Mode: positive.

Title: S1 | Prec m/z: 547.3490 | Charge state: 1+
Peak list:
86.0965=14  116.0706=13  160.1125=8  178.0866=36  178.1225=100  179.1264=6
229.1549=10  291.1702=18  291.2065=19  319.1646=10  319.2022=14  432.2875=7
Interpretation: Fragments with one fitting formula: 160.1125 C11H14N+, 116.0706 C5H10NO2+, 86.0965 C5H12N+. Formula: undetermined. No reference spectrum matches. tR 3.6 min.

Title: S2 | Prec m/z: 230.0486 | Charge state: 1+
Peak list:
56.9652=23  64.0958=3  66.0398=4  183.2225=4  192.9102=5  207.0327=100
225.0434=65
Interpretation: Likely siloxane background ion. tR 3.7 min.

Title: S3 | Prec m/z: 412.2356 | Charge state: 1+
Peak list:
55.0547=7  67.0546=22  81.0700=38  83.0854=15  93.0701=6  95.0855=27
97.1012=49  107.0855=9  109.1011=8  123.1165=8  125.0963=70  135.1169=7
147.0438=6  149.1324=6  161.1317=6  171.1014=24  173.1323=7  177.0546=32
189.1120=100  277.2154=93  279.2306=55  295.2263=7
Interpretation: Ion formula probably C18H38NO7S+. tR 3.8 min.
Annotated peaks: 55.0547: C4H7+ | 67.0546: C5H7+ | 81.0700: C6H9+ | 83.0854: C6H11+ | 93.0701: C7H9+ | 95.0855: C7H11+ | 97.1012: C7H13+ | 107.0855: C8H11+ | 109.1011: C8H13+ | 123.1165: C9H15+ | 125.0963: C8H13O+ | 135.1169: C10H15+ | 147.0438: C9H7O2+ | 149.1324: C11H17+ | 161.1317: C12H17+ | 171.1014: C9H15O3+ | 173.1323: C13H17+ | 177.0546: C10H9O3+ | 189.1120: C9H17O4+

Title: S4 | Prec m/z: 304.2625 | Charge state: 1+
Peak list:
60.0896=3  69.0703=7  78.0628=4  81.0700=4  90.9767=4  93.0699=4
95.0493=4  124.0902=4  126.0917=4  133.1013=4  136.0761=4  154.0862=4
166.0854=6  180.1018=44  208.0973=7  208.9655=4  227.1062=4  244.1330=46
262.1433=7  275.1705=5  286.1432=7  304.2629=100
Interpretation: Fragments with one fitting formula: 136.0761 C8H10NO+, 133.1013 C10H13+, 126.0917 C7H12NO+, 95.0493 C6H7O+, 93.0699 C7H9+, 81.0700 C6H9+, 69.0703 C5H9+. Formula: undetermined. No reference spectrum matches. tR 3.8 min.

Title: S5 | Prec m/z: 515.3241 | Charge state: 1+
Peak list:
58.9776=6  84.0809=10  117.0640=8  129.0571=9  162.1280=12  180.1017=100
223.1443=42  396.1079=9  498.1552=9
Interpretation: Fragments with one fitting formula: 162.1280 C11H16N+, 84.0809 C5H10N+. Formula: undetermined. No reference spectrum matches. tR 4.0 min.

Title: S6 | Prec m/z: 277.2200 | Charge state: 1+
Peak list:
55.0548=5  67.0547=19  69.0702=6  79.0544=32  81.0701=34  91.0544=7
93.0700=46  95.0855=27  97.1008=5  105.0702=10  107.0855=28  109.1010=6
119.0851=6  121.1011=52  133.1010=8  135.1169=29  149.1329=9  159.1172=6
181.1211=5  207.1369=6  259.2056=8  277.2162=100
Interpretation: Fragments with one fitting formula: 69.0702 C5H9+, 67.0547 C5H7+, 55.0548 C4H7+. Formula candidates: C15H33O2S+ (score 0.09, explains 90%). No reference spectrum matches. tR 4.0 min.

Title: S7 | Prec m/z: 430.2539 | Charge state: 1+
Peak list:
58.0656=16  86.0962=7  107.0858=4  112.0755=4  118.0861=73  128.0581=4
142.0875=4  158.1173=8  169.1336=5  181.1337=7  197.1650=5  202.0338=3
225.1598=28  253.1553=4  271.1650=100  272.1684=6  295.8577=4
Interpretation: Formula candidates: C20H36N3O7+ (score 0.53, explains 89%). The first would be C20H35N3O7 as [M+H]+. Under C20H36N3O7+: fragment formulas: 271.1650 C13H23N2O4+, 225.1598 C12H21N2O2+, 197.1650 C11H21N2O+, 181.1337 C10H17N2O+, 169.1336 C9H17N2O+, 158.1173 C8H16NO2+, 118.0861 C5H12NO2+, 86.0962 C5H12N+, 58.0656 C3H8N+. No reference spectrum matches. tR 4.1 min.

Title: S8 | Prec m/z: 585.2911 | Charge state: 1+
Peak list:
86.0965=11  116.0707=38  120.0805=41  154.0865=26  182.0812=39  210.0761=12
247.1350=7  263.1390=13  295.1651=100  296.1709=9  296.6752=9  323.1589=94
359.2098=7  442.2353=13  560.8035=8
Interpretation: Ion C30H41N4O8+, likely [M+H]+ of C30H40N4O8; structure open. tR 4.2 min.
Annotated peaks: 86.0965: C5H12N+ | 116.0707: C5H10NO2+ | 120.0805: C8H10N+ | 154.0865: C8H12NO2+ | 182.0812: C9H12NO3+ | 210.0761: C10H12NO4+ | 263.1390: C14H19N2O3+ | 295.1651: C15H23N2O4+ | 323.1589: C16H23N2O5+

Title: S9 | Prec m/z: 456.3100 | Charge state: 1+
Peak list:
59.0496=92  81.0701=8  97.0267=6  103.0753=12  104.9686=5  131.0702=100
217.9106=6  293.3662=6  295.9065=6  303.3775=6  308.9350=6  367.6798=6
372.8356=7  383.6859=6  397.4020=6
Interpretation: Formula candidates: C28H42NO4+ (score 0.59, explains 49%). The first would be C28H41NO4 as [M+H]+. Under C28H42NO4+: assigned ions: 131.0702 C6H11O3+, 103.0753 C5H11O2+, 81.0701 C6H9+, 59.0496 C3H7O+. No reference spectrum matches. tR 4.3 min.

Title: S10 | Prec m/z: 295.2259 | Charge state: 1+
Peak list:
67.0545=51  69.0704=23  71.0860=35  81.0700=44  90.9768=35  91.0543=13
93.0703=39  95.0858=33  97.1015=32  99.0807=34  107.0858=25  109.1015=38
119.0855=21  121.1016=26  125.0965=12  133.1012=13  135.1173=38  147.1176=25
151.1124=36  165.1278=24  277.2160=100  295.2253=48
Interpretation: Ion C18H31O3+, likely [M+H]+ of C18H30O3; structure open. Class: Fatty Acyls. tR 4.4 min.
Annotated peaks: 67.0545: C5H7+ | 69.0704: C5H9+ | 71.0860: C5H11+ | 81.0700: C6H9+ | 91.0543: C7H7+ | 93.0703: C7H9+ | 95.0858: C7H11+ | 97.1015: C7H13+ | 99.0807: C6H11O+ | 107.0858: C8H11+ | 109.1015: C8H13+ | 119.0855: C9H11+ | 121.1016: C9H13+ | 125.0965: C8H13O+ | 133.1012: C10H13+ | 135.1173: C10H15+ | 147.1176: C11H15+ | 151.1124: C10H15O+ | 165.1278: C11H17O+ | 277.2160: C18H29O2+ (loss of H2O) | 295.2253: C18H31O3+ (precursor)

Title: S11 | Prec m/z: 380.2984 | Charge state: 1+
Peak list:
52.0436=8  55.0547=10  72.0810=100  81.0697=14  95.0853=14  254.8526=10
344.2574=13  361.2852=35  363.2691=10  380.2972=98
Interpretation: Ion formula probably C22H39N2O3+. The selected precursor is its M+1 isotope peak. tR 4.5 min.

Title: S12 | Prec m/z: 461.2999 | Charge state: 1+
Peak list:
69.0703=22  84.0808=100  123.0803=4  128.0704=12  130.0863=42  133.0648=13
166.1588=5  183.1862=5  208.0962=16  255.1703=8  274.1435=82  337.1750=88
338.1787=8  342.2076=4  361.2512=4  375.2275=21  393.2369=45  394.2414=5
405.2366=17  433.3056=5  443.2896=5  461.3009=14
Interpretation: Ion C26H41N2O5+, likely [M+H]+ of C26H40N2O5; structure open. tR 4.7 min.
Annotated peaks: 69.0703: C5H9+ | 84.0808: C5H10N+ | 123.0803: C8H11O+ | 128.0704: C6H10NO2+ | 130.0863: C6H12NO2+ | 133.0648: C9H9O+ | 166.1588: C11H20N+ | 183.1862: C11H23N2+ | 208.0962: C11H14NO3+ | 255.1703: C13H23N2O3+ | 274.1435: C16H20NO3+ | 337.1750: C17H25N2O5+ | 342.2076: C21H28NO3+ | 375.2275: C21H31N2O4+ (loss of C5H10O) | 393.2369: C21H33N2O5+ (loss of C5H8) | 405.2366: C22H33N2O5+ (loss of C4H8) | 433.3056: C25H41N2O4+ (loss of CO) | 443.2896: C26H39N2O4+ (loss of H2O) | 461.3009: C26H41N2O5+ (precursor)

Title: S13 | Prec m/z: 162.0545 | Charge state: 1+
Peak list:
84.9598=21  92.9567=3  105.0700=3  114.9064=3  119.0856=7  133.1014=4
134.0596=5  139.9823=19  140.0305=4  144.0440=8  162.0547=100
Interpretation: Ion formula probably C9H8NO2+. This ion alone may not settle the call. tR 5.0 min.

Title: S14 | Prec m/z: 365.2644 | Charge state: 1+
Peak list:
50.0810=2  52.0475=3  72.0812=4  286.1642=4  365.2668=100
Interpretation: Ion formula probably C20H38NaO4+. This ion alone may not settle the call. tR 5.2 min.

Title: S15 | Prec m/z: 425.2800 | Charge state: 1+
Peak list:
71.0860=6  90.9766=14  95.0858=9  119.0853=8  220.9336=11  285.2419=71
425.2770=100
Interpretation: Fragments with one fitting formula: 119.0853 C9H11+, 95.0858 C7H11+, 71.0860 C5H11+. Formula candidates: C26H37N2O3+ (score 0.21, explains 70%); C24H42O4P+ (score 0.15, explains 70%). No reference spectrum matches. tR 5.5 min.

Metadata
Species: Rattus norvegicus
Mass spectrometer: Q Exactive
Preparation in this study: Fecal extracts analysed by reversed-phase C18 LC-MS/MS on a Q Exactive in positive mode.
Sample: treatment: prebiotic diet; material: feces
Study: ONR Primary - Rat - fecal
